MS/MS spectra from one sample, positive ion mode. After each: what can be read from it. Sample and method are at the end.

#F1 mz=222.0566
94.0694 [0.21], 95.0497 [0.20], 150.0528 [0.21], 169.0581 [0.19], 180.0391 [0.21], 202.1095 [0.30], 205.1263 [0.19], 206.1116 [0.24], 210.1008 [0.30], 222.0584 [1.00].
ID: Tentative composition C9H13NNaO2S+. This ion alone may not settle the call. Some main peaks are unassigned, so the spectrum may be mixed. RT = 4.0 min

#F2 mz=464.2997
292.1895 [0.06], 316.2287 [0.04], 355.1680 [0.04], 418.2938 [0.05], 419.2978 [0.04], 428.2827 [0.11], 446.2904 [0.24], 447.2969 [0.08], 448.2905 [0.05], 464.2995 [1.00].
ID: Peaks explained: 446.2904 C26H40NO5+, 428.2827 C26H38NO4+, 292.1895 C17H26NO3+. Tentative composition C26H42NO6+. Estimated probability 0.54. RT = 3.8 min

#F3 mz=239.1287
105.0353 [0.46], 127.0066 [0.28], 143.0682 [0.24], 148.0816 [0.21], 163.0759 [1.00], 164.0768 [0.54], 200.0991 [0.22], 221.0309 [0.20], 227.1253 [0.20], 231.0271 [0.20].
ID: The ion is C13H19O4+. This scan alone may not settle the call. Some main peaks are unassigned, so the spectrum may be mixed. RT = 3.9 min

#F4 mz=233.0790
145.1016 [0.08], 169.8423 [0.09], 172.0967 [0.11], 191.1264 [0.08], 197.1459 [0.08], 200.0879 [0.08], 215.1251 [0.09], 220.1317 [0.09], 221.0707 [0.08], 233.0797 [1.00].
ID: Tentative composition C11H14NaO4+. This ion alone may not settle the call. RT = 4.0 min

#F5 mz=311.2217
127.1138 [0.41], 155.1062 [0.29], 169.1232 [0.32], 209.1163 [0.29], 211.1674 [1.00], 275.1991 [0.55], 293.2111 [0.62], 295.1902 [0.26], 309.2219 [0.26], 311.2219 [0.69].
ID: Main product ions: 293.2111 C18H29O3+, 275.1991 C18H27O2+, 211.1674 C13H23O2+, 169.1232 C10H17O2+. Tentative composition C18H31O4+. Estimated probability 0.87. RT = 3.9 min

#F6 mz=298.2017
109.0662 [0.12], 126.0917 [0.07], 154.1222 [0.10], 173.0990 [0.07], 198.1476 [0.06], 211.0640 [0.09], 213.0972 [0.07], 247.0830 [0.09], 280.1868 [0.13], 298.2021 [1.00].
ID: Peaks explained: 154.1222 C9H16NO+, 126.0917 C7H12NO+, 109.0662 C7H9O+. Tentative composition C16H28NO4+. RT = 3.9 min

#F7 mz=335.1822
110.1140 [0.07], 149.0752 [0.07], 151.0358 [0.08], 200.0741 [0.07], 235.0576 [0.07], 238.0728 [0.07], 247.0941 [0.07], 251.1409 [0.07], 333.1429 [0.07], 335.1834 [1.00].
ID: Tentative composition C17H28NaO5+. This ion alone may not settle the call. RT = 3.9 min

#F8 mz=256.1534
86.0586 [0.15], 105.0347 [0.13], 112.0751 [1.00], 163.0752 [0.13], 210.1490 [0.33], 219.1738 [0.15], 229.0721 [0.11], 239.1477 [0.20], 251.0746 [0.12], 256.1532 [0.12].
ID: Main product ions: 210.1490 C12H20NO2+, 163.0752 C10H11O2+, 112.0751 C6H10NO+, 86.0586 C4H8NO+. Tentative composition C13H22NO4+. Estimated probability 0.54. RT = 3.9 min

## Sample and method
Species: Homo sapiens
Mass spectrometer: maXis (Bruker Daltonics maXis series)
Preparation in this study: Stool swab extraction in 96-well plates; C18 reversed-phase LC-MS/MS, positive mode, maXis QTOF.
Material: human stool
Dataset: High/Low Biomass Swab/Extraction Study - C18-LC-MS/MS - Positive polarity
Tags: HighBiomass, LowBiomass
Repository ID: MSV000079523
